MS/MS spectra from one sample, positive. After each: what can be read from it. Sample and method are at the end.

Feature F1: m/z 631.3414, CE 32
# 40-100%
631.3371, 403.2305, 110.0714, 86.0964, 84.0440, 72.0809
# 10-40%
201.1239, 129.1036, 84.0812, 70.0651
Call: Low-mass fragments fit 110.0714 C5H8N3+, 86.0964 C5H12N+, 84.0812 C5H10N+, 84.0440 C4H6NO+, 72.0809 C4H10N+, 70.0651 C4H8N+. The spectrum may be mixed. tR 341 s.

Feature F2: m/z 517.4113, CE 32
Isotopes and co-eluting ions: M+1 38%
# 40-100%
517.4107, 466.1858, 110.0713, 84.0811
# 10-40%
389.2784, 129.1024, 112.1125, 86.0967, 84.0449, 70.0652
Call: Low-mass fragments fit 129.1024 C6H13N2O+, 112.1125 C7H14N+, 110.0713 C5H8N3+, 86.0967 C5H12N+, 84.0811 C5H10N+, 84.0449 C4H6NO+, 70.0652 C4H8N+. tR 342 s.

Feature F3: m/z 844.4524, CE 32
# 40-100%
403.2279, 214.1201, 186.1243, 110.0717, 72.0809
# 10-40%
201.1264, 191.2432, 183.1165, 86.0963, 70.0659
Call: Best ion formula, uncertain: C35H62N11O13+. A better scan would help confirm this. (p = 0.70). tR 342 s.
Peaks: 70.0659: C4H8N+ | 72.0809: C4H10N+ | 86.0963: C5H12N+ | 110.0717: C5H8N3+ | 183.1165: C14H15+ | 186.1243: C8H16N3O2+ | 201.1264: C12H15N3+•

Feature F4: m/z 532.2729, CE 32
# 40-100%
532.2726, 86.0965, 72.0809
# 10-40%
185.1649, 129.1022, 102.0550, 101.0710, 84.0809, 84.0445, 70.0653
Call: C21H38N7O9+; most likely C21H37N7O9 as [M+H]+. No structure assigned. A better scan would help confirm this. (p = 0.93) The spectrum may be mixed. tR 344 s.
Possible structures for C21H37N7O9 [M+H]+ (probability): 0.12 CC(C)C(N)C(=O)NC(CCCNC(=N)N)C(=O)NC(CCC(=O)O)C(=O)NC(CCC(=O)O)C(=O)O (in silico) | 0.88 something else
Peaks: 70.0653: C4H8N+ | 72.0809: C4H10N+ | 84.0445: C4H6NO+ | 84.0809: C5H10N+ | 86.0965: C5H12N+ | 101.0710: C4H9N2O+ | 102.0550: C4H8NO2+ | 129.1022: C6H13N2O+ | 185.1649: C10H21N2O+ | 532.2726: precursor

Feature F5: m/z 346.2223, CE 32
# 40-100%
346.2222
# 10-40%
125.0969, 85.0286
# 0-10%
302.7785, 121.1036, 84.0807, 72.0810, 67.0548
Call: Best ion formula, uncertain: C17H32NO6+. (p = 0.71). tR 345 s.
Peaks: 67.0548: C5H7+ | 72.0810: C4H10N+ | 84.0807: C5H10N+ | 85.0286: C4H5O2+ | 125.0969: C8H13O+ | 346.2222: precursor

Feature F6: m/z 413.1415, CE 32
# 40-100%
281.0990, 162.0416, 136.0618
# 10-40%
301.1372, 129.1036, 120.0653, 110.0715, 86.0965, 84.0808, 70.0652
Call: [M+H]+ of C15H20N6O8, probably N6-Threonylcarbamoyladenosine, CC(O)C(NC(=O)Nc1ncnc2c1ncn2C1OC(CO)C(O)C1O)C(=O)O. Class: Purine nucleosides. (p = 0.72) The spectrum may be mixed. tR 347 s.
Possible structures for C15H20N6O8 [M+H]+ (probability): 0.72 N6-Threonylcarbamoyladenosine, CC(O)C(NC(=O)Nc1ncnc2c1ncn2C1OC(CO)C(O)C1O)C(=O)O | 0.03 CC(O)C(NC(=O)Nc1ncnc2nc[nH]c12)C(=O)OC1OC(CO)C(O)C1O | 0.25 something else
Peaks: 70.0652: C4H8N+ | 84.0808: C5H10N+ | 86.0965: C5H12N+ | 110.0715: C5H8N3+ | 120.0653: C4H10NO3+ (piece *NC(C(=O)O)C(C)O) | 136.0618: C5H6N5+ protonated adenine | 162.0416: C6H4N5O+ | 281.0990: C10H13N6O4+ (piece *n1cnc2c(NC(=O)NC(C(=O)O)C(C)O)ncnc21) | 301.1372: C11H19N5O5+•

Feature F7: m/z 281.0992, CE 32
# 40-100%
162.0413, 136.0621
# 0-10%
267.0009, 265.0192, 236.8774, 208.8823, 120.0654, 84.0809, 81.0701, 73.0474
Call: [M+H]+ of C10H12N6O4; best candidate, uncertain: 3-hydroxy-2-(7H-purin-6-ylcarbamoylamino)butanoic acid, CC(O)C(NC(=O)Nc1ncnc2nc[nH]c12)C(=O)O. (p = 0.65). tR 347 s.
Possible structures for C10H12N6O4 [M+H]+ (probability): 0.65 3-hydroxy-2-(7H-purin-6-ylcarbamoylamino)butanoic acid, CC(O)C(NC(=O)Nc1ncnc2nc[nH]c12)C(=O)O | 0.35 something else
Peaks: 120.0654: C4H10NO3+ | 136.0621: C5H6N5+ | 162.0413: C6H4N5O+

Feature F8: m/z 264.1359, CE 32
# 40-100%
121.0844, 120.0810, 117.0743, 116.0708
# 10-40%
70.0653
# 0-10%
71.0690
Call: Low-mass fragments fit 120.0810 C8H10N+, 116.0708 C5H10NO2+, 70.0653 C4H8N+. The spectrum may be mixed. tR 347 s.

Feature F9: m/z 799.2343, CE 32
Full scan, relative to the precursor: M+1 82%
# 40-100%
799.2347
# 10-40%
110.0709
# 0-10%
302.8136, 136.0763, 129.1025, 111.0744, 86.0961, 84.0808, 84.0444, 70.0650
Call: Low-mass fragments fit 136.0763 C8H10NO+, 129.1025 C6H13N2O+, 110.0709 C5H8N3+, 86.0961 C5H12N+, 84.0808 C5H10N+, 84.0444 C4H6NO+, 70.0650 C4H8N+. tR 349 s.

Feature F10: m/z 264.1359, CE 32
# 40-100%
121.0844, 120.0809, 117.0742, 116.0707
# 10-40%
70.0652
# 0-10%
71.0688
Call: Low-mass fragments fit 120.0809 C8H10N+, 116.0707 C5H10NO2+, 70.0652 C4H8N+. The spectrum may be mixed. tR 352 s.

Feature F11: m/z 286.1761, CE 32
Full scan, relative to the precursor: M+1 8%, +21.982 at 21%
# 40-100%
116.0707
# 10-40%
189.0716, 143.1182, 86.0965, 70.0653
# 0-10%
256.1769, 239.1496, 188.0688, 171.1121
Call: [M+H]+ of C13H23N3O4; a weak lead is Ala-Val-Pro, CC(N)C(=O)NC(C(=O)N1CCCC1C(=O)O)C(C)C or something close to it. (p = 0.50). tR 353 s.
Possible structures for C13H23N3O4 [M+H]+ (probability): 0.50 Ala-Val-Pro, CC(N)C(=O)NC(C(=O)N1CCCC1C(=O)O)C(C)C | 0.04 Val-Ala-Pro, CC(NC(=O)C(N)C(C)C)C(=O)N1CCCC1C(=O)O | 0.04 CC(C)CC(N)C(=O)NCC(=O)N1CCCC1C(=O)O | 0.42 something else
Peaks: 70.0653: C4H8N+ | 86.0965: C5H12N+ | 116.0707: C5H10NO2+ | 143.1182: C7H15N2O+ | 171.1121: C8H15N2O2+

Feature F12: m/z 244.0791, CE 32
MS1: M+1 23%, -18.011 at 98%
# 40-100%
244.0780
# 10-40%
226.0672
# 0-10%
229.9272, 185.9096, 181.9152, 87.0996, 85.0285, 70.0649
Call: Best ion formula, uncertain: C8H15NNaO6+. tR 354 s.

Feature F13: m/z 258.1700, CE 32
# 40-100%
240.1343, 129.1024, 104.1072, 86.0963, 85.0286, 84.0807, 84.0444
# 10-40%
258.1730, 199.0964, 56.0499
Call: Best ion formula, uncertain: C13H24NO4+. A better scan would help confirm this. (p = 0.76). tR 356 s.
Peaks: 56.0499: C3H6N+ | 84.0444: C4H6NO+ | 84.0807: C5H10N+ | 85.0286: C4H5O2+ | 86.0963: C5H12N+ | 104.1072: C5H14NO+ | 199.0964: C10H15O4+ (C3H9N lost) | 258.1730: precursor

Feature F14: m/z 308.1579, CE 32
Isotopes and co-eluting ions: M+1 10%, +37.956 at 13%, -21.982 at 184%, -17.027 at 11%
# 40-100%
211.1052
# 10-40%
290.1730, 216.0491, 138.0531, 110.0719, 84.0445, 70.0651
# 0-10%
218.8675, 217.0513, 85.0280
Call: Ranked ion formulas (unconfirmed): C13H23N3NaO4+ (score 0.36, explains 60%). Low-mass fragments fit 85.0280 C4H5O2+, 84.0445 C4H6NO+, 70.0651 C4H8N+. tR 358 s.

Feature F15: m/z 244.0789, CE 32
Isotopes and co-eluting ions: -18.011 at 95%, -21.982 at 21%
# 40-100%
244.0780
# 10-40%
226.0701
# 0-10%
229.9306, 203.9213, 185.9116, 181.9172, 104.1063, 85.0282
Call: The ion is C8H15NNaO6+. tR 358 s.

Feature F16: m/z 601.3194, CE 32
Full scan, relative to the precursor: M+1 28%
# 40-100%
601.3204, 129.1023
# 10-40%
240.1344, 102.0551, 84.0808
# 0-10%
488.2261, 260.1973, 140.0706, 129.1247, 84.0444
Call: C26H45N6O10+; most likely C26H44N6O10 as [M+H]+. No structure assigned. Class: Polypeptides. (p = 0.80). tR 359 s.
Peaks: 84.0444: C4H6NO+ | 84.0808: C5H10N+ | 102.0551: C4H8NO2+ | 129.1023: C6H13N2O+ | 140.0706: C7H10NO2+ | 240.1344: C11H18N3O3+ | 260.1973: C12H26N3O3+ | 488.2261: C21H34N3O10+ | 601.3204: precursor

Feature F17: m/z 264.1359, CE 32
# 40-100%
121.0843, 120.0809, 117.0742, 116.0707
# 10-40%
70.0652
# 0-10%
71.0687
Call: Low-mass fragments fit 120.0809 C8H10N+, 116.0707 C5H10NO2+, 70.0652 C4H8N+. The spectrum may be mixed. tR 359 s.

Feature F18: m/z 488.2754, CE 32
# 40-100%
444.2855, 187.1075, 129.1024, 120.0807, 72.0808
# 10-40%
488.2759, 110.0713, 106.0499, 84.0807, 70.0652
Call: Ranked ion formulas (unconfirmed): C26H38N3O6+ (score 0.32, explains 88%). Mass differences fit CO2 to 444.2855. Low-mass fragments fit 129.1024 C6H13N2O+, 120.0807 C8H10N+, 110.0713 C5H8N3+, 106.0499 C3H8NO3+, 84.0807 C5H10N+, 72.0808 C4H10N+, 70.0652 C4H8N+. The spectrum may be mixed. tR 362 s.

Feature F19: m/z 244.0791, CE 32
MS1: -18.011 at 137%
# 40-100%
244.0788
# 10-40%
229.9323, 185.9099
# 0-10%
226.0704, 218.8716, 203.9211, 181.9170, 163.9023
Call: Best ion formula, uncertain: C8H15NNaO6+. tR 362 s.

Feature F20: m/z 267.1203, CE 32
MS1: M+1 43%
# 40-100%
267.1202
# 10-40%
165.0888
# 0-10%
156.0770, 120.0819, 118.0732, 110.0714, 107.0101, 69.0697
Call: Low-mass fragments fit 156.0770 C6H10N3O2+, 110.0714 C5H8N3+, 69.0697 C5H9+. tR 365 s.

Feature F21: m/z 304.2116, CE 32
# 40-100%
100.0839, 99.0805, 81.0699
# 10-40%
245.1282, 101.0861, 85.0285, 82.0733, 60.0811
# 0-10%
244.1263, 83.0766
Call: Low-mass fragments fit 99.0805 C6H11O+, 85.0285 C4H5O2+, 81.0699 C6H9+, 60.0811 C3H10N+. The spectrum may be mixed. tR 368 s.

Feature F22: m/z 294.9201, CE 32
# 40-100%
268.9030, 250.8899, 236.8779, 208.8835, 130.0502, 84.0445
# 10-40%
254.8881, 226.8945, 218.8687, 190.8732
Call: Likely inorganic or metal-containing ion. (p = 0.80). tR 369 s.

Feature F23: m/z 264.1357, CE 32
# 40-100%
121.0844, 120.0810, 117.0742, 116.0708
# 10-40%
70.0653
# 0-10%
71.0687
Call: Low-mass fragments fit 120.0810 C8H10N+, 116.0708 C5H10NO2+, 70.0653 C4H8N+. The spectrum may be mixed. tR 371 s.

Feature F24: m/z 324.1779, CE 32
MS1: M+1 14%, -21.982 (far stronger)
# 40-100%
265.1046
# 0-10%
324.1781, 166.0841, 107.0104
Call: Probably CAR 8:1;O, C15H27NO5, as [M+Na]+. (p = 0.79). tR 373 s.
Peaks: 265.1046: C12H18NaO5+ (C3H9N lost) | 324.1781: precursor

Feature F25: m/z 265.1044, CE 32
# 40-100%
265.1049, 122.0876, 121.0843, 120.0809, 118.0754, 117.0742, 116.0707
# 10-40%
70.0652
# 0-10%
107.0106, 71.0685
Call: Low-mass fragments fit 120.0809 C8H10N+, 116.0707 C5H10NO2+, 70.0652 C4H8N+. The spectrum may be mixed. tR 374 s.

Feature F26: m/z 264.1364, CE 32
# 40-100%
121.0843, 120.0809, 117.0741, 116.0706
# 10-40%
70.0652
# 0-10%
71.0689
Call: Low-mass fragments fit 120.0809 C8H10N+, 116.0706 C5H10NO2+, 70.0652 C4H8N+. The spectrum may be mixed. tR 375 s.

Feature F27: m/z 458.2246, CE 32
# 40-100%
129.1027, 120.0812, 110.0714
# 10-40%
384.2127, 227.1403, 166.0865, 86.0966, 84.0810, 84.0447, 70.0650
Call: C19H32N5O8+; most likely C19H31N5O8 as [M+H]+. No structure assigned. A better scan would help confirm this. (p = 0.75) The spectrum may be mixed. tR 375 s.
Peaks: 70.0650: C4H8N+ | 84.0447: C4H6NO+ | 84.0810: C5H10N+ | 86.0966: C5H12N+ | 110.0714: C5H8N3+ | 120.0812: C8H10N+ | 129.1027: C6H13N2O+ | 166.0865: C9H12NO2+ | 384.2127: C18H30N3O6+ (CH2N2O2 lost)

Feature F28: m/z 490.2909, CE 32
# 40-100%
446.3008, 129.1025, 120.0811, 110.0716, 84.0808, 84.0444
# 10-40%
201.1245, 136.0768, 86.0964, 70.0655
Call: Ranked ion formulas (unconfirmed): C26H40N3O6+ (score 0.23, explains 77%). Mass differences fit CO2 to 446.3008. Low-mass fragments fit 129.1025 C6H13N2O+, 120.0811 C8H10N+, 110.0716 C5H8N3+, 86.0964 C5H12N+, 84.0808 C5H10N+, 84.0444 C4H6NO+, 70.0655 C4H8N+. The spectrum may be mixed. tR 376 s.

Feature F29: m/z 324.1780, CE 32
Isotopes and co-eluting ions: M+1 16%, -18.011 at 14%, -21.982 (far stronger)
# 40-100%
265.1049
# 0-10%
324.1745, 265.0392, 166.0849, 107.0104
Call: Probably CAR 8:1;O, C15H27NO5, as [M+Na]+. (p = 0.78). tR 377 s.
Peaks: 265.1049: C12H18NaO5+ (C3H9N lost) | 324.1745: precursor

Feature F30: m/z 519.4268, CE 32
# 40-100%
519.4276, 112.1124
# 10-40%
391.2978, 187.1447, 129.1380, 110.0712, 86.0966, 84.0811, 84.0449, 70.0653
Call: Ranked ion formulas (unconfirmed): C30H55N4O3+ (score 0.17, explains 79%). Low-mass fragments fit 112.1124 C7H14N+, 110.0712 C5H8N3+, 86.0966 C5H12N+, 84.0811 C5H10N+, 84.0449 C4H6NO+, 70.0653 C4H8N+. tR 377 s.

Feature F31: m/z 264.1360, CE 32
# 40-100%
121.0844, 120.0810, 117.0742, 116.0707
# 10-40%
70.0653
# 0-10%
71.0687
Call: Low-mass fragments fit 120.0810 C8H10N+, 116.0707 C5H10NO2+, 70.0653 C4H8N+. The spectrum may be mixed. tR 379 s.

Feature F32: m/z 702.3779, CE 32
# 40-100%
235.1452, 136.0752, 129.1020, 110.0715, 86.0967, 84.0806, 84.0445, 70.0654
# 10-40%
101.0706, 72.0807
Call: C29H52N9O11+; most likely C29H51N9O11 as [M+H]+. No structure assigned. A better scan would help confirm this. (p = 0.81). tR 380 s.
Peaks: 70.0654: C4H8N+ | 72.0807: C4H10N+ | 84.0445: C4H6NO+ | 84.0806: C5H10N+ | 86.0967: C5H12N+ | 101.0706: C4H9N2O+ | 110.0715: C5H8N3+ | 129.1020: C6H13N2O+ | 136.0752: C8H10NO+ | 235.1452: C13H19N2O2+

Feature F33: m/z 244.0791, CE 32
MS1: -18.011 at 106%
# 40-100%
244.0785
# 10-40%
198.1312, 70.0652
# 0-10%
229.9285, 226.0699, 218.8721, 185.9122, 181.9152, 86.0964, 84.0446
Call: The ion is C8H15NNaO6+. A better scan would help confirm this. tR 381 s.

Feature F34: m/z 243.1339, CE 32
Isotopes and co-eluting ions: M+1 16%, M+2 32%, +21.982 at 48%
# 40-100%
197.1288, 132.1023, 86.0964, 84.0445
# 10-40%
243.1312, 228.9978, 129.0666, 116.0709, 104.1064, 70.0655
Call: C11H19N2O4+; most likely C11H18N2O4 as [M+H]+. No structure assigned. Class: Carboxylic acids and derivatives. (p = 0.79). tR 382 s.
Possible structures for C11H18N2O4 [M+H]+ (probability): 0.05 3-(5-butan-2-yl-3,6-dioxopiperazin-2-yl)propanoic acid, CCC(C)C1NC(=O)C(CCC(=O)O)NC1=O | 0.05 PyroglutamylIsoleucine, CCC(C)C(NC(=O)C1CCC(=O)N1)C(=O)O | 0.05 Pyroglutamylleucine, CC(C)CC(NC(=O)C1CCC(=O)N1)C(=O)O | 0.85 something else
Peaks: 70.0655: C4H8N+ | 84.0445: C4H6NO+ | 86.0964: C5H12N+ | 104.1064: C5H14NO+ | 116.0709: C5H10NO2+ | 129.0666: C5H9N2O2+ | 132.1023: C6H14NO2+ | 197.1288: C10H17N2O2+ (CH2O2 lost) | 243.1312: precursor

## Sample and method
Species: Homo sapiens
Instrument: Thermo Q Exactive HF-X Orbitrap
Clinical group: normal semen quality
Birth outcome: Not-live birth
Material: seminal plasma
This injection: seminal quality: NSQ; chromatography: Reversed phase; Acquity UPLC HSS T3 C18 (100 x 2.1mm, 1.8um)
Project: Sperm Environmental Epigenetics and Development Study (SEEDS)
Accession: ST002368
